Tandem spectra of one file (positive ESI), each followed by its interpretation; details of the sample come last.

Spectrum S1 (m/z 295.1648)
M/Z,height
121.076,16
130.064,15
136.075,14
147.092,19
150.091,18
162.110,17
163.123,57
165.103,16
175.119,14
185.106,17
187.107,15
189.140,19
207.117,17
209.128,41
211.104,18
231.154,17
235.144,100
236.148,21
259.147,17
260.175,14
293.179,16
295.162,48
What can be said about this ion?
Ion formula probably C15H23N2O4+. Eluted at 253 s.
Annotated peaks: 295.162 C15H23N2O4+ (precursor); 235.144 C13H19N2O2+ (C2H4O2 lost); 209.128 C11H17N2O2+ (C4H6O2 lost); 189.140 C12H17N2+ (C3H6O4 lost); 187.107 C8H15N2O3+ (C7H8O lost); 165.103 C9H13N2O+ (C6H10O3 lost); 163.123 C10H15N2+ (C5H8O4 lost); 150.091 C9H12NO+ (C6H11NO3 lost); 147.092 C9H11N2+ (C6H12O4 lost); 136.075 C8H10NO+ (C7H13NO3 lost); 130.064 C9H8N+ (C6H15NO4 lost); 121.076 C7H9N2+ (C8H14O4 lost)

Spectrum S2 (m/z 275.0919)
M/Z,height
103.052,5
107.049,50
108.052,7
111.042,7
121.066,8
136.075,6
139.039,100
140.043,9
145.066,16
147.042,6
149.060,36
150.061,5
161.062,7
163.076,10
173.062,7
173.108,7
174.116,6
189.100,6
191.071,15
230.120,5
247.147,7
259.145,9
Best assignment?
Ion formula probably C15H15O5+. Possibly formed in the source. Eluted at 254 s.
Annotated peaks: 191.071 C11H11O3+ (C4H4O2 lost); 163.076 C10H11O2+ (C5H4O3 lost); 149.060 C9H9O2+ (C6H6O3 lost); 139.039 C7H7O3+ (C8H8O2 lost); 107.049 C7H7O+ (C8H8O4 lost)

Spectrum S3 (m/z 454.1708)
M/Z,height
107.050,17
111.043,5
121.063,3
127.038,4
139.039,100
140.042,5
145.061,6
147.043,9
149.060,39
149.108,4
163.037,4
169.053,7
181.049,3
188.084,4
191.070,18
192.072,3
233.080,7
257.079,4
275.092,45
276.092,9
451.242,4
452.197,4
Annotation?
[M+NH4]+ of C21H24O10; probably OCC1OC(Oc2cc(O)c3c(c2)OC(c2ccc(O)cc2)C(O)C3)C(O)C(O)C1O or a near isomer. Likely class: Flavonoids. Eluted at 255 s.
Annotated peaks: 275.092 C15H15O5+ (C6H13NO5 lost); 233.080 C13H13O4+; 191.070 C11H11O3+; 149.060 C9H9O2+; 147.043 C9H7O2+; 139.039 C7H7O3+; 111.043 C6H7O2+; 107.050 C7H7O+
Possible structures for C21H24O10 [M+NH4]+ (probability): OCC1OC(Oc2cc(O)c3c(c2)OC(c2ccc(O)cc2)C(O)C3)C(O)C(O)C1O 0.24; O=C(Cc1ccc(O)cc1)Cc1c(O)cc(O)cc1OC1OC(CO)C(O)C(O)C1O 0.04; none of these 0.72

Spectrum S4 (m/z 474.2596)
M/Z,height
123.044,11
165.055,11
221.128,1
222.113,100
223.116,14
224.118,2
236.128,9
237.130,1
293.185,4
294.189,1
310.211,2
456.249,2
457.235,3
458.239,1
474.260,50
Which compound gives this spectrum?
Likely Di-dihydrocaffeoyl spermidine, O=C(CCc1ccc(O)c(O)c1)NCCCCNCCCNC(=O)CCc1ccc(O)c(O)c1 (C25H35N3O6, [M+H]+). Likely class: Phenols. Eluted at 255 s.
Annotated peaks: 474.260 C25H36N3O6+ (precursor); 236.128 C13H18NO3+ (piece *CCCCNC(=O)CCc1ccc(O)c(O)c1); 222.113 C12H16NO3+ (piece *CCCNC(=O)CCc1ccc(O)c(O)c1); 165.055 C9H9O3+ (piece *C(=O)CCc1ccc(O)c(O)c1); 123.044 C7H7O2+ (piece *Cc1ccc(O)c(O)c1)
Possible structures for C25H35N3O6 [M+H]+ (probability): Di-dihydrocaffeoyl spermidine, O=C(CCc1ccc(O)c(O)c1)NCCCCNCCCNC(=O)CCc1ccc(O)c(O)c1 0.80; NCCCCN(CCCNC(=O)CCc1ccc(O)c(O)c1)C(=O)CCc1ccc(O)c(O)c1 0.06; NCCCNCCCCN(C(=O)CCc1ccc(O)c(O)c1)C(=O)CCc1ccc(O)c(O)c1 0.03; NCCCN(CCCCNC(=O)CCc1ccc(O)c(O)c1)C(=O)CCc1ccc(O)c(O)c1 0.03; none of these 0.08

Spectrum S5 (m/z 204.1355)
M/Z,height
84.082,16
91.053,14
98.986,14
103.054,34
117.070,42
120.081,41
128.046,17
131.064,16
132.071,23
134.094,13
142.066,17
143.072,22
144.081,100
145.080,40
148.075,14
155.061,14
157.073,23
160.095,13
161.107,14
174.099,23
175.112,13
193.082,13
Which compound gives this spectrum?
Ion formula probably C8H18N3O3+. This scan alone may not settle the call. Some main peaks are unassigned, so the spectrum may be mixed. Eluted at 256 s.

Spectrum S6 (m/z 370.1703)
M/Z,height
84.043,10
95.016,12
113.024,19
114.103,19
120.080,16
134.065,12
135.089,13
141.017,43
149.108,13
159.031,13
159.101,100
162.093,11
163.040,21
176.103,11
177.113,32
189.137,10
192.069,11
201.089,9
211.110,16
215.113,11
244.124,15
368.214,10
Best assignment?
Small ions: 113.024 C5H5O3+. Eluted at 256 s.

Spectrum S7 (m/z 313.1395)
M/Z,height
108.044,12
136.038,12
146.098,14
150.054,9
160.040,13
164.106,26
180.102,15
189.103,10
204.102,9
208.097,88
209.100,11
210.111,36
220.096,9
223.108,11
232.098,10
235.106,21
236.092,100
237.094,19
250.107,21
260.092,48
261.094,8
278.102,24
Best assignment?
C14H21N2O6+; most likely C14H20N2O6 as [M+H]+. No structure assigned. Eluted at 257 s.
Annotated peaks: 278.102 C14H16NO5+ (H2O + NH3 lost); 260.092 C14H14NO4+ (2 H2O + NH3 lost); 250.107 C13H16NO4+ (CH5NO2 lost); 236.092 C12H14NO4+ (C2H7NO2 lost); 235.106 C12H15N2O3+ (C2H6O3 lost); 232.098 C13H14NO3+ (CH7NO3 lost); 223.108 C11H15N2O3+ (C3H6O3 lost); 220.096 C12H14NO3+ (C2H7NO3 lost); 210.111 C11H16NO3+ (C3H5NO3 lost); 208.097 C11H14NO3+ (C3H7NO3 lost); 204.102 C12H14NO2+ (C2H7NO4 lost); 189.103 C11H13N2O+ (C3H8O5 lost); 180.102 C10H14NO2+ (C4H7NO4 lost); 164.106 C10H14NO+ (C4H7NO5 lost); 160.040 C9H6NO2+ (C5H15NO4 lost); 150.054 C8H8NO2+ (C6H13NO4 lost); 146.098 C10H12N+ (C4H9NO6 lost); 136.038 C7H6NO2+ (C7H15NO4 lost); 108.044 C6H6NO+

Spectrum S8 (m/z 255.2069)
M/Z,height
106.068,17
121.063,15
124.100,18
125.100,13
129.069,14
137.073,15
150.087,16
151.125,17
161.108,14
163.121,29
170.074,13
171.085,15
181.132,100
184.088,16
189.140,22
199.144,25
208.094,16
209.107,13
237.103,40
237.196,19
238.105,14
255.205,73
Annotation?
Ion formula probably C14H27N2O2+. Some main peaks are unassigned, so the spectrum may be mixed. Eluted at 258 s.

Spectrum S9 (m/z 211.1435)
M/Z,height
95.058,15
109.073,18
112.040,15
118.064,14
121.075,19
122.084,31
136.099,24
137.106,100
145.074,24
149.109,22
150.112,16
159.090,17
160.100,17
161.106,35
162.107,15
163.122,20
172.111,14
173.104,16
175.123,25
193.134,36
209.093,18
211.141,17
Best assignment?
C11H19N2O2+; most likely C11H18N2O2 as [M+H]+. No structure assigned. Eluted at 258 s.

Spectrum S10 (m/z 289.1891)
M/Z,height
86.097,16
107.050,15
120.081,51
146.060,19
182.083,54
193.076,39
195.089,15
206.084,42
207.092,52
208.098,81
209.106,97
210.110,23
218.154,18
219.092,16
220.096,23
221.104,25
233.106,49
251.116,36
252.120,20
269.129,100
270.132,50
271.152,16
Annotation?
Small ions: 120.081 C8H10N+, 107.050 C7H7O+, 86.097 C5H12N+. Often a marker: 120.081 (phenylalanine immonium), 86.097 (leucine or isoleucine immonium); isomers are possible. Eluted at 259 s.

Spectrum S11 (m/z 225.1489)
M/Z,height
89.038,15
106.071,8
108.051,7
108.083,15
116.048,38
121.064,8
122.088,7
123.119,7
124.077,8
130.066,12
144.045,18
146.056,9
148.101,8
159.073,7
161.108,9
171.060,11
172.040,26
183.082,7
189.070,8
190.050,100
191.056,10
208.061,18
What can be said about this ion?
Ion formula probably C13H21O3+. The call may need more than this one scan. Some main peaks are unassigned, so the spectrum may be mixed. Eluted at 261 s.

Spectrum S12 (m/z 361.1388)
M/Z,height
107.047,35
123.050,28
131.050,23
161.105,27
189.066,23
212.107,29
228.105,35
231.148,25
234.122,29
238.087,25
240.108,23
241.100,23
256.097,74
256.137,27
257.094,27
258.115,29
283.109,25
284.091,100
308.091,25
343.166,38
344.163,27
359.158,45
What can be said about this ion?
C18H21N2O6+; most likely C18H20N2O6 as [M+H]+. No structure assigned. This scan alone may not settle the call. Eluted at 262 s.
Annotated peaks: 308.091 C18H14NO4+ (2 H2O + NH3 lost); 284.091 C16H14NO4+ (C2H7NO2 lost); 283.109 C16H15N2O3+ (C2H6O3 lost); 256.097 C15H14NO3+ (C3H7NO3 lost); 238.087 C15H12NO2+ (C3H9NO4 lost); 231.148 C14H19N2O+ (C4H2O5 lost); 212.107 C14H14NO+ (C4H7NO5 lost); 189.066 C10H9N2O2+ (C8H12O4 lost); 131.050 C9H7O+

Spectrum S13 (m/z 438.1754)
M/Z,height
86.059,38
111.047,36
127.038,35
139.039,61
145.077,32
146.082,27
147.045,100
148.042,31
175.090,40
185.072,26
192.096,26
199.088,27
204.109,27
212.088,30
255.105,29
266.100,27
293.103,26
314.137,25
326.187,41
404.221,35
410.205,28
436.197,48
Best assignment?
Small ions: 86.059 C4H8NO+. Eluted at 263 s.

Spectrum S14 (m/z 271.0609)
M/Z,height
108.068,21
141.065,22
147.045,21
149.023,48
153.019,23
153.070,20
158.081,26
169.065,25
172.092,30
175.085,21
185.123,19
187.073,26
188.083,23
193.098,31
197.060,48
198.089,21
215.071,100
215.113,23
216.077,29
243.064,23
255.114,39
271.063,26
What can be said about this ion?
Composition C15H11O5+; not identified further. Some main peaks are unassigned, so the spectrum may be mixed. Eluted at 266 s.

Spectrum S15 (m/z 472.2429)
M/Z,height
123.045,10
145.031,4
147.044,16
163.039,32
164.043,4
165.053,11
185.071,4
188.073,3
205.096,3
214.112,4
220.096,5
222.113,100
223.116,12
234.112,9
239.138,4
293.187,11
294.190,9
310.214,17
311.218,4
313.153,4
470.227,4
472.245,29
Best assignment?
[M+H]+ of C25H33N3O6; best candidate, uncertain: O=C(C=Cc1ccc(O)c(O)c1)NCCCCNCCCNC(=O)CCc1ccc(O)c(O)c1. Likely class: Phenols. Eluted at 267 s.
Annotated peaks: 472.245 C25H34N3O6+ (precursor); 313.153 C18H21N2O3+ (C7H13NO3 lost); 294.190 C13H28NO6+ (C12H6N2 lost); 293.187 C16H25N2O3+ (C9H9NO3 lost); 234.112 C13H16NO3+; 222.113 C12H16NO3+; 220.096 C12H14NO3+; 165.053 C7H7N3O2+•; 163.039 C9H7O3+; 147.044 C9H7O2+; 123.045 C7H7O2+
Possible structures for C25H33N3O6 [M+H]+ (probability): O=C(C=Cc1ccc(O)c(O)c1)NCCCCNCCCNC(=O)CCc1ccc(O)c(O)c1 0.59; none of these 0.41

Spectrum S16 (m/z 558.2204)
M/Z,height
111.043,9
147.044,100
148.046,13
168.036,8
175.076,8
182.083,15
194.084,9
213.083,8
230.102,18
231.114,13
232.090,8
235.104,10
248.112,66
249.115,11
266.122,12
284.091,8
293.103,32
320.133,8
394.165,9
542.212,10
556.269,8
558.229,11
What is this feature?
C25H36NO13+; most likely C25H35NO13 as [M+H]+. No structure assigned. This scan alone may not settle the call. Eluted at 267 s.
Annotated peaks: 394.165 C23H24NO5+ (C2H12O8 lost); 320.133 C13H22NO8+; 293.103 C15H17O6+; 284.091 C16H14NO4+; 266.122 C10H20NO7+; 248.112 C10H18NO6+; 230.102 C10H16NO5+; 175.076 C11H11O2+; 147.044 C9H7O2+

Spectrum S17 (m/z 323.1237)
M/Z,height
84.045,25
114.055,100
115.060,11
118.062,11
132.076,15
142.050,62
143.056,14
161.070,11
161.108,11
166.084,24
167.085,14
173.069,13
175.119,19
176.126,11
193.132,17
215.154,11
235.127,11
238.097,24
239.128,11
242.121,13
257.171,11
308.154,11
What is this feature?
Ion formula probably C15H19N2O6+. Eluted at 269 s.
Annotated peaks: 239.128 C13H19O4+ (C2N2O2 lost); 193.132 C11H17N2O+ (C4H2O5 lost); 167.085 C13H11+ (C2H8N2O6 lost); 161.108 C10H13N2+ (C5H6O6 lost); 142.050 C6H8NO3+ (C9H11NO3 lost); 114.055 C5H8NO2+; 84.045 C4H6NO+

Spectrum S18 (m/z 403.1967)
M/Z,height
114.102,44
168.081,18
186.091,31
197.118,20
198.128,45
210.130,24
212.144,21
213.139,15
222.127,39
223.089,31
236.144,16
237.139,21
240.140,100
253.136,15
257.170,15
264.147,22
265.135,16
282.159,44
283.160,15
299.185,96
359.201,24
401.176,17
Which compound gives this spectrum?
No annotation. Eluted at 270 s.

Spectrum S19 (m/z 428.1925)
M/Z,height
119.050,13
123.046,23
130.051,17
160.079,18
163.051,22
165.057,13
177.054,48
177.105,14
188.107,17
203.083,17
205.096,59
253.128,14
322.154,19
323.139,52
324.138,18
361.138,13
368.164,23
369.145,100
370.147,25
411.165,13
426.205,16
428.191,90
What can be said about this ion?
Losses from the precursor: NH3 to 411.165. Small ions: 130.051 C5H8NO3+. Eluted at 270 s.

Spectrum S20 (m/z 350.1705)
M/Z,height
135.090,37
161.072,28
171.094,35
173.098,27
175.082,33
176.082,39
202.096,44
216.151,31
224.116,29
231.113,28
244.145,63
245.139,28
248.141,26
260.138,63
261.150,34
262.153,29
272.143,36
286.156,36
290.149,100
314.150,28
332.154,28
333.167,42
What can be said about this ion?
C17H24N3O5+; most likely C17H23N3O5 as [M+H]+. No structure assigned. This scan alone may not settle the call. Eluted at 271 s.
Annotated peaks: 333.167 C17H23N3O4+•; 314.150 C17H20N3O3+ (2 H2O lost); 290.149 C15H20N3O3+ (C2H4O2 lost); 286.156 C16H20N3O2+ (CH2O2 + H2O lost); 262.153 C14H20N3O2+ (C3H4O3 lost); 261.150 C16H21O3+ (CH3N3O2 lost); 260.138 C14H18N3O2+ (C3H6O3 lost); 245.139 C12H21O5+ (C5H3N3 lost); 244.145 C14H18N3O+ (C3H6O4 lost); 231.113 C13H15N2O2+ (C4H9NO3 lost); 224.116 C11H16N2O3+•; 176.082 C9H10N3O+ (C8H14O4 lost); 161.072 C9H9N2O+ (C8H15NO4 lost); 135.090 C8H11N2+

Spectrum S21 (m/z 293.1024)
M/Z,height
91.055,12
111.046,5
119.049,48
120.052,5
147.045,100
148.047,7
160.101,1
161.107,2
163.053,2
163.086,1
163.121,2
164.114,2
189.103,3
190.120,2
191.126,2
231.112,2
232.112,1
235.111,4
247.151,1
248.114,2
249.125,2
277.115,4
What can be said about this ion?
Composition C15H17O6+; not identified further. Likely class: Cinnamic acids and derivatives. This scan alone may not settle the call. Eluted at 271 s.
Annotated peaks: 147.045 C9H7O2+ (C6H10O4 lost); 119.049 C8H7O+ (C7H10O5 lost); 91.055 C7H7+
Possible structures (probability): O=C(C=Cc1ccc(O)cc1)OC1COC2C(O)COC12 as [M+H]+ 0.12; CC1OC(O)C(OC(=O)C=Cc2ccc(O)cc2)C(O)C1O as [M+H-H2O]+ (in silico) 0.06; none of these 0.82

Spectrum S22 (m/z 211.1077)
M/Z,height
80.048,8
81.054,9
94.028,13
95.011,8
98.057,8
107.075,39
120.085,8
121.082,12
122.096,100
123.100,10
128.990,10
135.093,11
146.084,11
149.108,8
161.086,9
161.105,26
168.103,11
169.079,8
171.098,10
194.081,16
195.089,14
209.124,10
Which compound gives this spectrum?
C10H15N2O3+; most likely C10H14N2O3 as [M+H]+. No structure assigned. Eluted at 272 s.
Annotated peaks: 195.089 C10H13NO3+•; 194.081 C10H12NO3+ (NH3 lost); 149.108 C9H13N2+ (CH2O3 lost); 146.084 C9H10N2+•; 135.093 C8H11N2+ (C2H4O3 lost); 122.096 C8H12N+ (C2H3NO3 lost); 94.028 C5H4NO+ (C5H11NO2 lost)

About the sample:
Organism: Solanum tuberosum
Instrument: maXis Impact
Method: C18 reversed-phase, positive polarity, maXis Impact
Treatment: Fries
Material: potato tuber
Strain: All Red
Flesh color: Red
Title: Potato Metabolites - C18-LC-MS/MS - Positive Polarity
